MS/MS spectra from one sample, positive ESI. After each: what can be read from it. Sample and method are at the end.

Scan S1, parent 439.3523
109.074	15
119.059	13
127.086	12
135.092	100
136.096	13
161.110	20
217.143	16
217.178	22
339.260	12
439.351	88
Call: Small ions: 135.092 C8H11N2+. No confident formula. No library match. RT 289 s.

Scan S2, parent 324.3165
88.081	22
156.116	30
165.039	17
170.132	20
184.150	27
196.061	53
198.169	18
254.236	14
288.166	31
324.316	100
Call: No confident formula. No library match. RT 311 s.

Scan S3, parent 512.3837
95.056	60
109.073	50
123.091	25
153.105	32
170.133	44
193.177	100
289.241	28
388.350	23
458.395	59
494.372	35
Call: Precursor loses H2O to 494.372. No confident formula. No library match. RT 312 s.

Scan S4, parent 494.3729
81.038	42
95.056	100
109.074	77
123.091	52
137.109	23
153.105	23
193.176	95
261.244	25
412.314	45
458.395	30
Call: Precursor loses HCl to 458.395. No confident formula. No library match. RT 321 s.

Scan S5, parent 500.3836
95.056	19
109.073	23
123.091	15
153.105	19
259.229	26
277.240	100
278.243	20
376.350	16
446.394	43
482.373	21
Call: Precursor loses H2O to 482.373. No confident formula. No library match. RT 322 s.

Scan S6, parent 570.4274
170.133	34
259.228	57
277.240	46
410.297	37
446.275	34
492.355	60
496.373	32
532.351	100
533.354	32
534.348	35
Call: No confident formula. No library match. RT 329 s.

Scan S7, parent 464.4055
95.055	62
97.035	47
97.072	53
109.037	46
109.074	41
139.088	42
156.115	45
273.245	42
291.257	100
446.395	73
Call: Precursor loses H2O to 446.395. No confident formula. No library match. RT 331 s.

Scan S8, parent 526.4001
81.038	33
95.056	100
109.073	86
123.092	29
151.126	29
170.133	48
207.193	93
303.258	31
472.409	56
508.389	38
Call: Precursor loses H2O to 508.389. Small ions: 123.092 C7H11N2+. No confident formula. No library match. RT 339 s.

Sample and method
Source: Moorena bouillonii
MS platform: impact HD
Setting: Guam
Shrimp association: nonshrimp
Material: cyanobacterial biomass
Latitude and longitude as deposited: 13.44 N, 144.64 E
Extract: dichloromethane-methanol (2:1)
Title: Moorena bouillonii extracts
Tags: Cyanobacterium, Moorena bouillonii
